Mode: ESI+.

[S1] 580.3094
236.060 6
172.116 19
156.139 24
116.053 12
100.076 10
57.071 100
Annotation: Low-mass fragments fit 100.076 C5H10NO+, 57.071 C4H9+. RT 2383 s.

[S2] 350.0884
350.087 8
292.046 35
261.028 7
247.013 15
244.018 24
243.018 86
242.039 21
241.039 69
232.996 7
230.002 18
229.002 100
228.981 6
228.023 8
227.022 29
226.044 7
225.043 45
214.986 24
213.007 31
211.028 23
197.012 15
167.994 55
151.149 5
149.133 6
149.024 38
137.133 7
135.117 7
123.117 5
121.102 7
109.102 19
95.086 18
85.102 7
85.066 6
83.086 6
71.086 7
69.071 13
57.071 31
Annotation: Low-mass fragments fit 149.133 C11H17+, 137.133 C10H17+, 135.117 C10H15+, 121.102 C9H13+, 109.102 C8H13+, 95.086 C7H11+, 85.102 C6H13+, 85.066 C5H9O+, 83.086 C6H11+, 71.086 C5H11+, 69.071 C5H9+, 57.071 C4H9+. RT 2369 s.

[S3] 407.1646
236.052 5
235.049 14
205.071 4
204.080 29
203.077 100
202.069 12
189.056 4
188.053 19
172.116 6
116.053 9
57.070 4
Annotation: Tentative formulas, best first: C20H27N2O5S+, score 0.53. If right, neutral C20H26N2O5S, [M+H]+. Assuming C20H27N2O5S+: assigned ions: 202.069 C12H12NS+, 188.053 C11H10NS+, 172.116 C9H18NS+, 116.053 C5H10NS+, 57.070 C4H9+. RT 2454 s.

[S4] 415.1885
415.189 6 precursor
178.033 26
172.116 65 C9H18NS+
116.053 100 C5H10NS+
59.991 22 CH2NS+
57.071 41 C4H9+
Annotation: Likely formula C18H36N2OS3 ([M+Na]+, ion C18H36N2NaOS3+). This ion alone may not settle the call. RT 2396 s.

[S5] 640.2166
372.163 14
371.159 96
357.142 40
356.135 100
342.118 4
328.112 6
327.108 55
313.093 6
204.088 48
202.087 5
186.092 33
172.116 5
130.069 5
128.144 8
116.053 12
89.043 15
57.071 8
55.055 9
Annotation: Low-mass fragments fit 128.144 C8H18N+, 57.071 C4H9+, 55.055 C4H7+. RT 2437 s.

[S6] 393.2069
376.260 6
230.999 7
230.002 6
229.002 4
204.088 25 C9H18NS2+
172.116 61 C9H18NS+
116.053 100 C5H10NS+
89.043 7 C4H9S+
59.991 20 CH2NS+
57.071 52 C4H9+
Annotation: Likely formula C18H36N2OS3 ([M+H]+, ion C18H37N2OS3+). RT 2427 s.
Ranked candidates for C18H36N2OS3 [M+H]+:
CCCCN(CCCC)C(=O)SSC(=S)N(CCCC)CCCC (in silico), p=16%
CCCCN(CCCC)C(=S)S(=O)C(=S)N(CCCC)CCCC (in silico), p=3%
not listed, p=81%

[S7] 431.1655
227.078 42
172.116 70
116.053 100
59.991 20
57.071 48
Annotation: Tentative formulas, best first: C22H27N2O5S+, score 0.25. Low-mass fragments fit 57.071 C4H9+. RT 2489 s.

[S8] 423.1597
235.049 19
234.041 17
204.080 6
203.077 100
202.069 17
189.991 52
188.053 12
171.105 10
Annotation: Tentative formulas, best first: C20H27N2O6S+, score 0.41. RT 2447 s.

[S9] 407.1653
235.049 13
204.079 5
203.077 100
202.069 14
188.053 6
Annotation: Tentative formulas, best first: C20H27N2O5S+, score 0.21. RT 2492 s.

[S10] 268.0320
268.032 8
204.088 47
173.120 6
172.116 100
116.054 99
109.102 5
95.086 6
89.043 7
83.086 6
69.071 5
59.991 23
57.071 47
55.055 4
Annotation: Low-mass fragments fit 57.071 C4H9+. RT 2416 s.

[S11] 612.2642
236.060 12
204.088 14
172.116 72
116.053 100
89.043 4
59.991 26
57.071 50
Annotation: Tentative formulas, best first: C33H42NO8S+, score 0.56. If right, neutral C33H41NO8S, [M+H]+. Assuming C33H42NO8S+: fragment formulas: 236.060 C8H14NO5S+, 204.088 C8H14NO5+, 172.116 C9H18NS+, 116.053 C5H10NS+, 89.043 C4H9S+, 59.991 CH2NS+, 57.071 C4H9+. RT 2492 s.

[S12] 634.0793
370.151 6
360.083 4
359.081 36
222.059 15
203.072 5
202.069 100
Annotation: Unassigned. RT 2425 s.

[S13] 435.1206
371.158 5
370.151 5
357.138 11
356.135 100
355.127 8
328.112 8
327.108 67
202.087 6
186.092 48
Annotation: Tentative formulas, best first: C18H24N2NaO7S+, score 0.12. RT 2440 s.

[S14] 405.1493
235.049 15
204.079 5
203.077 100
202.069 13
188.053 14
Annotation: Possibly a dimer of the ion at 203.077. Tentative formulas, best first: C20H25N2O5S+, score 0.34. Neutral losses: C8H13NO5 to 202.069. RT 2476 s.

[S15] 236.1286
236.129 80 precursor
221.051 20
203.095 13 C12H13NO2+•
193.111 5
174.092 5 C11H12NO+
172.116 11
171.105 10
167.090 4
166.087 100 C9H12NO2+
151.063 11 C8H9NO2+•
148.076 13 C9H10NO+
116.053 12
57.071 6 C4H9+
Annotation: Likely formula C13H17NO3 ([M+H]+, ion C13H18NO3+). RT 2373 s.
Ranked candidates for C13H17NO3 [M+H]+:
CN(C)c1ccc(C(=O)OCC=CCO)cc1 (in silico), p=9%
CC(=O)C(C)OC(=O)c1ccc(N(C)C)cc1 (in silico), p=3%
not listed, p=88%

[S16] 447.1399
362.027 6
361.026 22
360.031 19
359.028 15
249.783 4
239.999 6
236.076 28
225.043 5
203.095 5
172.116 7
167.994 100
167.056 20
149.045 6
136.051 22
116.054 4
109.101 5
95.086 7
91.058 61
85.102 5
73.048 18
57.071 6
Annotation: Low-mass fragments fit 109.101 C8H13+, 95.086 C7H11+, 85.102 C6H13+, 57.071 C4H9+. RT 2497 s.

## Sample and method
Run details: method: hydroxyl derivatization; run type: blank
Data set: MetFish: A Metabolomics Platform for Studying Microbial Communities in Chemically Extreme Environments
